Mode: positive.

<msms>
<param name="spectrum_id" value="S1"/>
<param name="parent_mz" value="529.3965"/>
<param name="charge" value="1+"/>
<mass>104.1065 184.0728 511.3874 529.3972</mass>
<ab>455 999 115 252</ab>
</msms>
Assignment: Mass differences fit H2O to 511.3874. Tentative formulas, best first: C32H53N2O4+ (90% of fragment height); C25H58N2O7P+ (100% of fragment height). Top candidate: [M+H]+ of C32H52N2O4. Assuming C32H53N2O4+: peaks explained: 511.3874 C32H51N2O3+, 104.1065 C5H14NO+. Eluted at 8.0 min.

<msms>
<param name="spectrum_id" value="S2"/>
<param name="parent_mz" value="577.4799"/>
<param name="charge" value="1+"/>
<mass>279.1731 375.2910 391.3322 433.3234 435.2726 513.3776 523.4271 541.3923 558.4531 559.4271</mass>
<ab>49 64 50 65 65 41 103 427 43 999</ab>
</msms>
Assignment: Composition C36H65O5+; not identified further. A better scan would help confirm this. Some main peaks are unassigned, so the spectrum may be mixed. Eluted at 8.0 min.

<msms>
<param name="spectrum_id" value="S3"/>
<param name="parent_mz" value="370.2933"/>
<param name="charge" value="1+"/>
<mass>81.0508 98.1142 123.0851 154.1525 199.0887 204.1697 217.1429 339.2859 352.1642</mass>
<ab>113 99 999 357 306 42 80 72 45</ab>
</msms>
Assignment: Tentative composition C21H40NO4+. A better scan would help confirm this. Some main peaks are unassigned, so the spectrum may be mixed. Eluted at 8.0 min.

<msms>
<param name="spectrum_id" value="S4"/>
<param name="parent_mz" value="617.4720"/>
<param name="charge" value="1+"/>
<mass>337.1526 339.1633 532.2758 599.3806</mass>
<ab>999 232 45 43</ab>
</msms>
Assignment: Tentative composition C36H66NaO6+. A better scan would help confirm this. Eluted at 8.1 min.

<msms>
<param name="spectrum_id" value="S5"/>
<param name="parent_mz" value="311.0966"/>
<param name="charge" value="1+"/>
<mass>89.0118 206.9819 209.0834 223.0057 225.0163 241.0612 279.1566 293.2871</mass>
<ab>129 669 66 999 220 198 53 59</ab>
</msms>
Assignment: Likely siloxane background ion. A better scan would help confirm this. Confidence 0.93. Eluted at 8.2 min.

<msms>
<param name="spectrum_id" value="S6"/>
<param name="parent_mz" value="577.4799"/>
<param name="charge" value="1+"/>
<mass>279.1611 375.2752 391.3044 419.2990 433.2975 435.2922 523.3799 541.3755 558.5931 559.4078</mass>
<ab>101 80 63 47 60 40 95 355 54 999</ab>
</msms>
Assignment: Composition C36H65O5+; not identified further. A better scan would help confirm this. Some main peaks are unassigned, so the spectrum may be mixed. Eluted at 8.2 min.

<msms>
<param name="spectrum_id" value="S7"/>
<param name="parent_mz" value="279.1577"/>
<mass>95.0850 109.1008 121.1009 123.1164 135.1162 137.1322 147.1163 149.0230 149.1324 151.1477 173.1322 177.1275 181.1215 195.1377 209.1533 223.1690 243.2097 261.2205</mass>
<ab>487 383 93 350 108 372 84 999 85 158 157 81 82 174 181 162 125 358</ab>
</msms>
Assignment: Likely formula C16H22O4 ([M+H]+, ion C16H23O4+). Class: Benzene and substituted derivatives. Confidence 0.97. Eluted at 8.3 min.
Fragment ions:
- 95.0850 = C7H11+
- 109.1008 = C8H13+
- 121.1009 = C9H13+
- 123.1164 = C9H15+
- 135.1162 = C10H15+
- 137.1322 = C10H17+
- 147.1163 = C11H15+
- 149.0230 = C8H5O3+
- 149.1324 = C11H17+
- 151.1477 = C11H19+
- 173.1322 = C13H17+
- 177.1275 = C12H17O+
- 181.1215 = C11H17O2+
- 195.1377 = C12H19O2+
- 209.1533 = C13H21O2+
- 223.1690 = C14H23O2+
Candidates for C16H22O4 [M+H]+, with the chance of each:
- Dibutyl phthalate, CCCCOC(=O)c1ccccc1C(=O)OCCCC (0.30)
- Diisobutyl phthalate, CC(C)COC(=O)c1ccccc1C(=O)OCC(C)C (0.10)
- MEHP, CCCCC(CC)COC(=O)c1ccccc1C(=O)O (0.04)
- other (0.56)

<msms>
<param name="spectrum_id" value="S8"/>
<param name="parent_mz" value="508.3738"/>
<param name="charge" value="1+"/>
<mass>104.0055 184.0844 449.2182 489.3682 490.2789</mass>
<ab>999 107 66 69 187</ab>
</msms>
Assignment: Tentative composition C26H55NO6P+. A better scan would help confirm this. Some main peaks are unassigned, so the spectrum may be mixed. Eluted at 8.3 min.

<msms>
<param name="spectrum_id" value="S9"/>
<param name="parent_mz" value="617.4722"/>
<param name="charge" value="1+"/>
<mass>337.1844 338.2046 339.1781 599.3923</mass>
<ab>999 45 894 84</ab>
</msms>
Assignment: Tentative composition C36H66NaO6+. A better scan would help confirm this. Eluted at 8.3 min.

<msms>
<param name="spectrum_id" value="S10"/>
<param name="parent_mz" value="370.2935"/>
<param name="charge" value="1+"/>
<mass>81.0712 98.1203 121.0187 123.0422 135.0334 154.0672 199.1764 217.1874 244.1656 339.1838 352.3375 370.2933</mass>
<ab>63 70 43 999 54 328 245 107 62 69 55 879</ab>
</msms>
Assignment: Tentative composition C21H40NO4+. Some main peaks are unassigned, so the spectrum may be mixed. Eluted at 8.4 min.

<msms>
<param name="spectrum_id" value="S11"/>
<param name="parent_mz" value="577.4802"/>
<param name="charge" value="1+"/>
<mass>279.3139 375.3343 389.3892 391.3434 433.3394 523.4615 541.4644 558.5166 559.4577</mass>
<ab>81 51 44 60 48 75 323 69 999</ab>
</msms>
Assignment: Tentative composition C36H65O5+. A better scan would help confirm this. Some main peaks are unassigned, so the spectrum may be mixed. Eluted at 8.4 min.

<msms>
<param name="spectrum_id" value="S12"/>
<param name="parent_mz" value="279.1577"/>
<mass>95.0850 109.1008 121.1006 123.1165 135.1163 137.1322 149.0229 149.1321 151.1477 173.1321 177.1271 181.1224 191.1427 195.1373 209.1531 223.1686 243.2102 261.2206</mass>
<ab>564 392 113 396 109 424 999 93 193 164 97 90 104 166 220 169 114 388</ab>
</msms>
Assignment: Likely formula C16H22O4 ([M+H]+, ion C16H23O4+). Class: Benzene and substituted derivatives. Confidence 0.96. Eluted at 8.4 min.
Fragment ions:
- 95.0850 = C7H11+
- 109.1008 = C8H13+
- 121.1006 = C9H13+
- 123.1165 = C9H15+
- 135.1163 = C10H15+
- 137.1322 = C10H17+
- 149.0229 = C8H5O3+
- 149.1321 = C11H17+
- 151.1477 = C11H19+
- 173.1321 = C13H17+
- 177.1271 = C12H17O+
- 181.1224 = C11H17O2+
- 191.1427 = C13H19O+
- 195.1373 = C12H19O2+
- 209.1531 = C13H21O2+
- 223.1686 = C14H23O2+
Candidates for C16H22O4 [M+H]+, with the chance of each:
- Dibutyl phthalate, CCCCOC(=O)c1ccccc1C(=O)OCCCC (0.30)
- Diisobutyl phthalate, CC(C)COC(=O)c1ccccc1C(=O)OCC(C)C (0.10)
- MEHP, CCCCC(CC)COC(=O)c1ccccc1C(=O)O (0.04)
- other (0.56)

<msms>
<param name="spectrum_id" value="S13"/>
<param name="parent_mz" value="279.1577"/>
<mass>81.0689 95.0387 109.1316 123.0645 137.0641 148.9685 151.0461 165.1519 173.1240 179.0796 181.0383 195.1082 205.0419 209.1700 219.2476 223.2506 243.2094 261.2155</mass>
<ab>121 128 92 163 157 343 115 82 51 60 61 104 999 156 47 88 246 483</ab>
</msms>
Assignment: Tentative composition C16H23O4+. Some main peaks are unassigned, so the spectrum may be mixed. Eluted at 8.4 min.

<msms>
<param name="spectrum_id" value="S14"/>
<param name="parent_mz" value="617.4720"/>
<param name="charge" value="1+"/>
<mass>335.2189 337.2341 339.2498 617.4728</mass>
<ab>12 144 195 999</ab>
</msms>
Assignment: Tentative composition C36H66NaO6+. Confidence 0.68. Eluted at 8.4 min.
Fragment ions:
- 335.2189 = C18H32NaO4+
- 337.2341 = C18H34NaO4+
- 339.2498 = C18H36NaO4+
- 617.4728 = C36H66NaO6+ (precursor)

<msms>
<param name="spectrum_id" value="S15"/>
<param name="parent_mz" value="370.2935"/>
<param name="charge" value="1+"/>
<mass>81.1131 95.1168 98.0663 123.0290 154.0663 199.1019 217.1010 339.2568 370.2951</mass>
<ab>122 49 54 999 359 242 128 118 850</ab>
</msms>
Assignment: Tentative composition C21H40NO4+. A better scan would help confirm this. Some main peaks are unassigned, so the spectrum may be mixed. Eluted at 8.6 min.

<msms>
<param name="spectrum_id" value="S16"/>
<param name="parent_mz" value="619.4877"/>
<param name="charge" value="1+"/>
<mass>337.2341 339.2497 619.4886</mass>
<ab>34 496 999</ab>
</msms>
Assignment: Tentative composition C36H68NaO6+. Confidence 0.61. Eluted at 8.6 min.
Fragment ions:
- 337.2341 = C18H34NaO4+
- 339.2497 = C18H36NaO4+
- 619.4886 = C36H68NaO6+ (precursor)

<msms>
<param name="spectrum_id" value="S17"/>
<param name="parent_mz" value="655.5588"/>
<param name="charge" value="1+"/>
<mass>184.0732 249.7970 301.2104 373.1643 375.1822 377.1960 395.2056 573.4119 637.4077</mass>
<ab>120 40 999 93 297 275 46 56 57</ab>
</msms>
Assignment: Tentative formulas, best first: C38H75N2O6+ (36% of fragment height). Eluted at 8.6 min.

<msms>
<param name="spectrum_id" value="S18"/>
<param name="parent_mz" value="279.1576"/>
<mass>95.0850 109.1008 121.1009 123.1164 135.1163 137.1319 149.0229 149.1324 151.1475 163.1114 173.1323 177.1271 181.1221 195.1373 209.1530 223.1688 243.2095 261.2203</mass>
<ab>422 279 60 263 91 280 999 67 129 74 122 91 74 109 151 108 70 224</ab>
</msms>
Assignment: Likely formula C16H22O4 ([M+H]+, ion C16H23O4+). Class: Benzene and substituted derivatives. Confidence 0.97. Eluted at 8.7 min.
Fragment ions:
- 95.0850 = C7H11+
- 109.1008 = C8H13+
- 121.1009 = C9H13+
- 123.1164 = C9H15+
- 135.1163 = C10H15+
- 137.1319 = C10H17+
- 149.0229 = C8H5O3+
- 149.1324 = C11H17+
- 151.1475 = C11H19+
- 163.1114 = C11H15O+
- 173.1323 = C13H17+
- 177.1271 = C12H17O+
- 181.1221 = C11H17O2+
- 195.1373 = C12H19O2+
- 209.1530 = C13H21O2+
- 223.1688 = C14H23O2+
Candidates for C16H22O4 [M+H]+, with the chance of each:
- Dibutyl phthalate, CCCCOC(=O)c1ccccc1C(=O)OCCCC (0.30)
- Diisobutyl phthalate, CC(C)COC(=O)c1ccccc1C(=O)OCC(C)C (0.10)
- MEHP, CCCCC(CC)COC(=O)c1ccccc1C(=O)O (0.04)
- other (0.56)

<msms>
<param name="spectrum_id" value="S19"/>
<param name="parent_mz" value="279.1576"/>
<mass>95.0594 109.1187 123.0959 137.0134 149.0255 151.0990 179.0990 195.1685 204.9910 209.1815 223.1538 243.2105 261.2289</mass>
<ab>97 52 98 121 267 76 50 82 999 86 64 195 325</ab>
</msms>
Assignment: Composition C16H23O4+; not identified further. A better scan would help confirm this. Some main peaks are unassigned, so the spectrum may be mixed. Eluted at 8.7 min.

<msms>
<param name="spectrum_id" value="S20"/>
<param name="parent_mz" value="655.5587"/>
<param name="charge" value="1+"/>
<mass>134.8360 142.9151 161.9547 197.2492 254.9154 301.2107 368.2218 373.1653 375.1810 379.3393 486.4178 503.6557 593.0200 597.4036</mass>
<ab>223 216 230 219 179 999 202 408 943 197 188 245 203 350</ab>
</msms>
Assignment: Tentative composition C38H75N2O6+. A better scan would help confirm this. Eluted at 8.8 min.

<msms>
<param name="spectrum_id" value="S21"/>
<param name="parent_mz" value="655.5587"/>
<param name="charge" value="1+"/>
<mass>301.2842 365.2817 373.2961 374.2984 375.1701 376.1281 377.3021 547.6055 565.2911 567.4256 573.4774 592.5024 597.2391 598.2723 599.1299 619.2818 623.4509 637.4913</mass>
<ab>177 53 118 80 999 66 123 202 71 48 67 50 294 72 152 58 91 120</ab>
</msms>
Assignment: Tentative composition C38H75N2O6+. A better scan would help confirm this. Eluted at 8.8 min.

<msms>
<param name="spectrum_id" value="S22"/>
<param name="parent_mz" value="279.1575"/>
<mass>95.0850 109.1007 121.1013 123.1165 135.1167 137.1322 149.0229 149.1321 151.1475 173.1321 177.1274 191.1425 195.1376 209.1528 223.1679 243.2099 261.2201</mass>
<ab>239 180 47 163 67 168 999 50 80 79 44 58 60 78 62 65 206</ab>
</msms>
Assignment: Likely formula C16H22O4 ([M+H]+, ion C16H23O4+). Class: Benzene and substituted derivatives. Confidence 0.98. Eluted at 8.8 min.
Fragment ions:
- 95.0850 = C7H11+
- 109.1007 = C8H13+
- 121.1013 = C9H13+
- 123.1165 = C9H15+
- 135.1167 = C10H15+
- 137.1322 = C10H17+
- 149.0229 = C8H5O3+
- 149.1321 = C11H17+
- 151.1475 = C11H19+
- 173.1321 = C13H17+
- 177.1274 = C12H17O+
- 191.1425 = C13H19O+
- 195.1376 = C12H19O2+
- 209.1528 = C13H21O2+
- 223.1679 = C14H23O2+
Candidates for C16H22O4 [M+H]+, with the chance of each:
- Dibutyl phthalate, CCCCOC(=O)c1ccccc1C(=O)OCCCC (0.30)
- Diisobutyl phthalate, CC(C)COC(=O)c1ccccc1C(=O)OCC(C)C (0.10)
- MEHP, CCCCC(CC)COC(=O)c1ccccc1C(=O)O (0.04)
- other (0.56)

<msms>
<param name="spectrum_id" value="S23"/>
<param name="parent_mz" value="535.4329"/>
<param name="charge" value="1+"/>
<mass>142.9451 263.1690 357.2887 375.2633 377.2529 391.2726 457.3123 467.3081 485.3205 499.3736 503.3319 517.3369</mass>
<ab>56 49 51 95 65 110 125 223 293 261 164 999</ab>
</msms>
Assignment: Tentative composition C33H59O5+. A better scan would help confirm this. Some main peaks are unassigned, so the spectrum may be mixed. Eluted at 8.8 min.

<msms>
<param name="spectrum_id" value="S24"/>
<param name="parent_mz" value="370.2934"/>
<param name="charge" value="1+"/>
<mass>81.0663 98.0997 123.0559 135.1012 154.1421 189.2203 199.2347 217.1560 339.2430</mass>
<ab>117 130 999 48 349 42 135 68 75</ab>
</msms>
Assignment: Tentative composition C21H40NO4+. A better scan would help confirm this. Some main peaks are unassigned, so the spectrum may be mixed. Eluted at 8.9 min.

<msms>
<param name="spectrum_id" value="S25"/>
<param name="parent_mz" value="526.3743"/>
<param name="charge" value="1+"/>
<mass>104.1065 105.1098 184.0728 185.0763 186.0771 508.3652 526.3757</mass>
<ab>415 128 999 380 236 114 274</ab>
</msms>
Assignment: Composition C26H55NO7P+; not identified further. The selected precursor is its M+2 isotope peak. Confidence 0.94. Eluted at 8.9 min.

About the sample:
Species: Homo sapiens
Mass spectrometer: LTQ Velos ETD
Clinical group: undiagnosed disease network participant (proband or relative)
Material: blood plasma
Method: LC-MS/MS lipidomics positive mode
Project: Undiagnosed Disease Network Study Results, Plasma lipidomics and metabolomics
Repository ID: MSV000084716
